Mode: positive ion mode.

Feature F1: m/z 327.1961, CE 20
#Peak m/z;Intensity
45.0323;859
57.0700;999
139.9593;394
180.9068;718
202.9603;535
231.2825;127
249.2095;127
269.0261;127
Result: Composition C14H31O8+; not identified further. A better scan would help confirm this. It comes off at 1737 s.

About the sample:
Sample origin: Homo sapiens
Mass spectrometer: Bruker TIMS tof MS
Material: urine
Extract: FASP filtrate
Sample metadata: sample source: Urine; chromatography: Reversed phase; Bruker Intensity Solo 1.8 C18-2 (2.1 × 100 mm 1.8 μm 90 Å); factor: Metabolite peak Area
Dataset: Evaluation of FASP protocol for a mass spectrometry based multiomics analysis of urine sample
